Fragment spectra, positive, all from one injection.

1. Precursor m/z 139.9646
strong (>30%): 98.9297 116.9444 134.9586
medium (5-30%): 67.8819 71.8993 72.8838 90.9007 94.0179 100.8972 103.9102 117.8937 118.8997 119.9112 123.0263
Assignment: Likely inorganic or metal-containing ion. Estimated probability 0.80. RT = 9.7 min

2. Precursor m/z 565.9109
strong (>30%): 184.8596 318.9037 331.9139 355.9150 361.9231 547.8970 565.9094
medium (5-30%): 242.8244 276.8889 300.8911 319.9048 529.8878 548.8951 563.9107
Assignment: Likely inorganic or metal-containing ion. Estimated probability 0.80. RT = 9.3 min

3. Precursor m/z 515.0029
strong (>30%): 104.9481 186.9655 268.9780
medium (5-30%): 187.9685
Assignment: Likely inorganic or metal-containing ion. Estimated probability 0.80. RT = 9.5 min

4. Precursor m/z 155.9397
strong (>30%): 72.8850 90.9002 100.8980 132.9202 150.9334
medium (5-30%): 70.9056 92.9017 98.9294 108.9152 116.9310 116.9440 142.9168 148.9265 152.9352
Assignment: Likely inorganic or metal-containing ion. Estimated probability 0.80. RT = 9.6 min

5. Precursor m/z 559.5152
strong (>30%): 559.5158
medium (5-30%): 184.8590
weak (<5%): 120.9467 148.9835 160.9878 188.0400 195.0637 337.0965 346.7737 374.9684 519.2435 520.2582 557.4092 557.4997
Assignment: Likely inorganic or metal-containing ion. A better scan would help confirm this. Estimated probability 0.74. RT = 7.4 min

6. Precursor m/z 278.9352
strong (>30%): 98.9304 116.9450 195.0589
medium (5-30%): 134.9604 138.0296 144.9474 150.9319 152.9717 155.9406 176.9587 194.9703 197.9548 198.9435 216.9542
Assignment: Likely inorganic or metal-containing ion. Estimated probability 0.80. RT = 10.0 min

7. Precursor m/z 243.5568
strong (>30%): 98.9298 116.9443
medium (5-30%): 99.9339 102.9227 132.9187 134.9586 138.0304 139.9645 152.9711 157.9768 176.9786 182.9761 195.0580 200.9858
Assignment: Likely inorganic or metal-containing ion. Estimated probability 0.80. RT = 9.9 min

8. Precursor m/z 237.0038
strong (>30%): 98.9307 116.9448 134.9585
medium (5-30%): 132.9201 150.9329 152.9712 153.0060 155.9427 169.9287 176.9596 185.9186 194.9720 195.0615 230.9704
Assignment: Likely inorganic or metal-containing ion. Estimated probability 0.80. RT = 9.9 min

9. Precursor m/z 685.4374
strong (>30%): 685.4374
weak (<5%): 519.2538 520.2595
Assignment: Ion formula probably C42H63NaO4P+. This ion alone may not settle the call. RT = 7.9 min

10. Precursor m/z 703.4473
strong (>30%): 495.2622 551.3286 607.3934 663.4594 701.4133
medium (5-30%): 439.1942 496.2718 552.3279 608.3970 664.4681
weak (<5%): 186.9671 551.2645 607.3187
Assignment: Ion formula probably C42H65NaO5P+. Estimated probability 0.87. RT = 8.5 min.
Annotated peaks: 495.2622: C28H41NaO4P+; 607.3934: C38H56O4P+ (loss of C4H9NaO)

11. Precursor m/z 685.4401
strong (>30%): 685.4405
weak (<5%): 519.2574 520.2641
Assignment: Ion formula probably C42H63NaO4P+. This ion alone may not settle the call. RT = 7.9 min

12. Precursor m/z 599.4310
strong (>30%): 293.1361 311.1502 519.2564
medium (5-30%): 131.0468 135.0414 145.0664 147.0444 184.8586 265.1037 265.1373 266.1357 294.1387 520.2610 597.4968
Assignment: Ion formula probably C35H60NaO6+. Some main peaks are unassigned, so the spectrum may be mixed. RT = 6.8 min

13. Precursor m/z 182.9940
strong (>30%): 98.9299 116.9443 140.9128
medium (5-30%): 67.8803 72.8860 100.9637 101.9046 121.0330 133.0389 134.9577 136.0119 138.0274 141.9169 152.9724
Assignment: Likely inorganic or metal-containing ion. Estimated probability 0.80. RT = 9.8 min

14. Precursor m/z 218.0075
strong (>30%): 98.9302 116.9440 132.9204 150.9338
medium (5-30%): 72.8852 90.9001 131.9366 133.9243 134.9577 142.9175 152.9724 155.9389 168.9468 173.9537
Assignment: Likely inorganic or metal-containing ion. Estimated probability 0.80. RT = 9.7 min

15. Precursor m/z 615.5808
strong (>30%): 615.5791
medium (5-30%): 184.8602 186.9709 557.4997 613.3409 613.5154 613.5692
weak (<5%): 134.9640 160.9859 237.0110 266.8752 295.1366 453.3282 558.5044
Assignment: Likely inorganic or metal-containing ion. A better scan would help confirm this. Estimated probability 0.76. RT = 7.4 min

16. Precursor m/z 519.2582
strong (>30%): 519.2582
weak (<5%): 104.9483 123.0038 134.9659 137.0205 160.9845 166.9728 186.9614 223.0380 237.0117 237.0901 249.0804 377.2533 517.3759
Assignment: Ion formula probably C26H40NaO9+. A better scan would help confirm this. RT = 8.9 min

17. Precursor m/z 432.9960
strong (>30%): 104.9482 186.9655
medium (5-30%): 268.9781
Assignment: Likely inorganic or metal-containing ion. Estimated probability 0.80. RT = 9.4 min

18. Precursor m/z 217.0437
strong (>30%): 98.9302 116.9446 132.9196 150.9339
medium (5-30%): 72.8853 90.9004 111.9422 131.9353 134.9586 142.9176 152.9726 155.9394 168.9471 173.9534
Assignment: Likely inorganic or metal-containing ion. Estimated probability 0.80. RT = 9.9 min

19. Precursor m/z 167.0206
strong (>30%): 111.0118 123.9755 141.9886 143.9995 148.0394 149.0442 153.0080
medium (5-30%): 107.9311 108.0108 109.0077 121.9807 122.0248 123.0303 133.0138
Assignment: Neutral losses: CO2 to 123.0303. RT = 9.8 min

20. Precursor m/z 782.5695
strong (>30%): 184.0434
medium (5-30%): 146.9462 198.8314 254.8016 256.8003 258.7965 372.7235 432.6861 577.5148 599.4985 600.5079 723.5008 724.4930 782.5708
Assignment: Tentatively the lipid PC O-34:2;O (C42H82NO8P, [M+Na]+). Estimated probability 0.61. RT = 9.3 min.
Annotated peaks: 146.9462: CHNaO5P+; 724.4930: C38H72NNaO8P+ (loss of C4H10); 782.5708: C42H82NNaO8P+ precursor

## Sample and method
Sample origin: Paenibacillus peoriae
Mass spectrometer: impact HD
Time: day 2
Extract: 50% methanol in water
Material: ground coffee culture extract
Data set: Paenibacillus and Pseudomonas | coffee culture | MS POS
